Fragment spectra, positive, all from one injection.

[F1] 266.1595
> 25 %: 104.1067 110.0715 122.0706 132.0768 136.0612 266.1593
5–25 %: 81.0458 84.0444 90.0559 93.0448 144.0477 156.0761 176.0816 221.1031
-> Tentative composition C11H24NO6+. The call may need more than this one scan. Retention time: 15 s.

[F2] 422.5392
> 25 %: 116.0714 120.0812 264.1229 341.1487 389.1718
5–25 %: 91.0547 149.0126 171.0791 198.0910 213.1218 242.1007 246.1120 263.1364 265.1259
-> Fragments with one fitting formula: 120.0812 C8H10N+, 116.0714 C5H10NO2+, 91.0547 C7H7+. Retention time: 150 s.

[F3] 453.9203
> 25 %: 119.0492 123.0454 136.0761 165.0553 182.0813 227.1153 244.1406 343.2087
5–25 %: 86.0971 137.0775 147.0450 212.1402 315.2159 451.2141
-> Fragments with one fitting formula: 123.0454 C7H7O2+, 86.0971 C5H12N+. Retention time: 183 s.

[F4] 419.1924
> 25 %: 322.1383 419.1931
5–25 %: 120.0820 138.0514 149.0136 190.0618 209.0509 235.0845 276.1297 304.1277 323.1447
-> Tentative composition C18H28N4NaO6+. Estimated probability 0.51. Retention time: 184 s.
Peaks:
  120.0820: C8H10N+
  323.1447: C13H22N3NaO5+•
  419.1931: C18H28N4NaO6+ (precursor)

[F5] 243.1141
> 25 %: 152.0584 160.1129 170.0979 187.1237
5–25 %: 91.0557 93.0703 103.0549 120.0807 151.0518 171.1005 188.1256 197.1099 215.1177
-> Tentatively cyclo(6,7-en-Pro-Phe), O=C1NC(Cc2ccccc2)C(=O)N2CCC=C12 (C14H14N2O2, [M+H]+). Estimated probability 0.63. Retention time: 187 s.
Chance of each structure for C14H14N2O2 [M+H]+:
  cyclo(6,7-en-Pro-Phe), O=C1NC(Cc2ccccc2)C(=O)N2CCC=C12 0.63
  CC=CNc1c(NCc2ccccc2)c(=O)c1=O 0.04
  something else 0.33
Peaks:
  93.0703: C7H9+
  103.0549: C8H7+
  120.0807: C8H10N+
  152.0584: C7H8N2O2+•
  160.1129: C11H14N+ (loss of C3HNO2)
  170.0979: C12H12N+ (loss of C2H3NO2)
  187.1237: C12H15N2+ (loss of C2O2)
  215.1177: C13H15N2O+ (loss of CO)

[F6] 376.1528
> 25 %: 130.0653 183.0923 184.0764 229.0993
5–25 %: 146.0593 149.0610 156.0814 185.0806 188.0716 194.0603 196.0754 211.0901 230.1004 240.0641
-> Candidate ion formulas, none certain: C15H26N3O6S+ (score 0.09, explains 100%). Fragments with one fitting formula: 156.0814 C11H10N+, 130.0653 C9H8N+. Retention time: 187 s.

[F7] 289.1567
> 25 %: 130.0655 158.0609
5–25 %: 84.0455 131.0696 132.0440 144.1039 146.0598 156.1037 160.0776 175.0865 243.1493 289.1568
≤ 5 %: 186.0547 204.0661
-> Likely formula C16H20N2O3 ([M+H]+, ion C16H21N2O3+). Estimated probability 0.78. Retention time: 196 s.
Peaks:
  84.0455: C4H6NO+
  130.0655: C9H8N+
  132.0440: C8H6NO+
  146.0598: C9H8NO+
  158.0609: C10H8NO+
  175.0865: C10H11N2O+
  186.0547: C11H8NO2+
  204.0661: C11H10NO3+ (loss of C5H11N)
  243.1493: C15H19N2O+ (loss of CH2O2)
  289.1568: C16H21N2O3+ (precursor)

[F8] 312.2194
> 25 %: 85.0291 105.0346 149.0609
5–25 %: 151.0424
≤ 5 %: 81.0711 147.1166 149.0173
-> Tentative composition C17H30NO4+. A better scan would help confirm this. Estimated probability 0.86. Retention time: 198 s.
Peaks:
  81.0711: C6H9+
  85.0291: C4H5O2+
  105.0346: C7H5O+
  147.1166: C11H15+
  149.0609: C9H9O2+

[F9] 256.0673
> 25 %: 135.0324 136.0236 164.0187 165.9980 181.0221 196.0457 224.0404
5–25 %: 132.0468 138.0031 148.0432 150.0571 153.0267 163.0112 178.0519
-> Precursor loses CH4O to 224.0404, C2H4O2 to 196.0457. Retention time: 230 s.

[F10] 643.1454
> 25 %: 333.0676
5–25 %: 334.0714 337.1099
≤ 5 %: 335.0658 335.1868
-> Candidate ion formulas, none certain: C22H31N2O20+ (score 0.10, explains 96%). Retention time: 233 s.

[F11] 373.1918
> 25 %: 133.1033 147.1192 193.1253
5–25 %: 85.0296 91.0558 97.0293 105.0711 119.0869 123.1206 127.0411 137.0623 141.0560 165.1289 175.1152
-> Fragments with one fitting formula: 119.0869 C9H11+, 105.0711 C8H9+, 97.0293 C5H5O2+, 85.0296 C4H5O2+. Retention time: 238 s.

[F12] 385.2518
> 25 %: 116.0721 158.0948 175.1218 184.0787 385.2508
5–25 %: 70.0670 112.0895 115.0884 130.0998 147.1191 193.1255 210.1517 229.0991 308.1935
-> Candidate ion formulas, none certain: C20H37N2O3S+ (score 0.43, explains 57%). Retention time: 248 s.

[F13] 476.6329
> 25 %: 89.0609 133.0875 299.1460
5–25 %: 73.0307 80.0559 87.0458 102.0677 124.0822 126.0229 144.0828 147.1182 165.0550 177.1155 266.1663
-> Fragments with one fitting formula: 147.1182 C11H15+, 89.0609 C4H9O2+. Retention time: 257 s.

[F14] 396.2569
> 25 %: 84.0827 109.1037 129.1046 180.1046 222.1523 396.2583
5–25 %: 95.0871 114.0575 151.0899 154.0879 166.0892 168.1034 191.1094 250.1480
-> Fragments with one fitting formula: 168.1034 C9H14NO2+. Retention time: 263 s.

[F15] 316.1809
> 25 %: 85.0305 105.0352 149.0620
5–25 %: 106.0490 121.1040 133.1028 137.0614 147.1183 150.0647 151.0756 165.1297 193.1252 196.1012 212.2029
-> Fragments with one fitting formula: 106.0490 C3H8NO3+. Retention time: 270 s.

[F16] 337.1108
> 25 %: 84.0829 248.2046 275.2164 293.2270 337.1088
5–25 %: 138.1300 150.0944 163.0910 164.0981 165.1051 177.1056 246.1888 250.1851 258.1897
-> Unassigned. Retention time: 274 s.

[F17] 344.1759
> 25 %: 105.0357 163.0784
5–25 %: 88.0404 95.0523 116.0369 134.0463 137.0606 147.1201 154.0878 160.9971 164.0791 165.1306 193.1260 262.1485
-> Fragments with one fitting formula: 88.0404 C3H6NO2+. Retention time: 275 s.

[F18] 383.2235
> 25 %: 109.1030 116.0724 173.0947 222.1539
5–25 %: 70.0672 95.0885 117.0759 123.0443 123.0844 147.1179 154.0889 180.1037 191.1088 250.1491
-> Fragments with one fitting formula: 147.1179 C11H15+. Retention time: 285 s.

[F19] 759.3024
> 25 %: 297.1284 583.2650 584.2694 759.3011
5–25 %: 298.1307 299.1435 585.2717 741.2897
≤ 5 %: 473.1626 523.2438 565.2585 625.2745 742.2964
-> Candidate ion formulas, none certain: C43H43N4O9+ (score 0.16, explains 100%). Retention time: 289 s.

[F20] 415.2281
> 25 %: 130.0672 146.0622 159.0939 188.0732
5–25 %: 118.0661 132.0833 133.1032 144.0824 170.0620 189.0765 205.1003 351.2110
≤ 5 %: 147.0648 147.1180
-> Precursor loses CH2O2 + H2O to 351.2110. Fragments with one fitting formula: 118.0661 C8H8N+. Retention time: 338 s.

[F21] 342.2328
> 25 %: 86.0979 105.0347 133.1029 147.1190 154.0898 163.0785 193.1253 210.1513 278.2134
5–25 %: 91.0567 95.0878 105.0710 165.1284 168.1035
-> Fragments with one fitting formula: 165.1284 C11H17O+, 105.0710 C8H9+. Retention time: 343 s.

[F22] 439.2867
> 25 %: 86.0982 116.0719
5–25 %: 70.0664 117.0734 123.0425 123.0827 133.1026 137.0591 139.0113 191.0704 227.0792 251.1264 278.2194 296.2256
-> Fragments with one fitting formula: 133.1026 C10H13+, 116.0719 C5H10NO2+. Retention time: 343 s.

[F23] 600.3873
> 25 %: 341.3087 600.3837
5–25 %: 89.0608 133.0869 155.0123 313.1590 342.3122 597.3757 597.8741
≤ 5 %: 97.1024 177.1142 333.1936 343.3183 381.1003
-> Tentative composition C28H59NO10P+. Retention time: 426 s.

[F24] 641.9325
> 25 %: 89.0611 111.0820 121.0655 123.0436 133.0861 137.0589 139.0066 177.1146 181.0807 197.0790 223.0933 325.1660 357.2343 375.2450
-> Fragments with one fitting formula: 121.0655 C8H9O+. Retention time: 426 s.

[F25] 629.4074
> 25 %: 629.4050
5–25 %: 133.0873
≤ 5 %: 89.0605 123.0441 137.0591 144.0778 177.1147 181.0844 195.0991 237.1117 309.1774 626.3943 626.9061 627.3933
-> Fragments with one fitting formula: 89.0605 C4H9O2+. Retention time: 444 s.

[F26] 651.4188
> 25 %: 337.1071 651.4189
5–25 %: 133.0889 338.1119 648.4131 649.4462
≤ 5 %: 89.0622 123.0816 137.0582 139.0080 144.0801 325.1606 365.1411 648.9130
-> Fragments with one fitting formula: 123.0816 C8H11O+. Retention time: 444 s.

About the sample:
Sample origin: Homo sapiens
MS platform: maXis
Preparation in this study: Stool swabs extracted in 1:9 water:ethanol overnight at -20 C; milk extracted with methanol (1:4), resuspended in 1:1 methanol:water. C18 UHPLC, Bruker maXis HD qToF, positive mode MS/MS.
This injection: material: infant stool; method: C18 RP-UHPLC, positive mode, Bruker maXis; clinical group: preterm infant
Data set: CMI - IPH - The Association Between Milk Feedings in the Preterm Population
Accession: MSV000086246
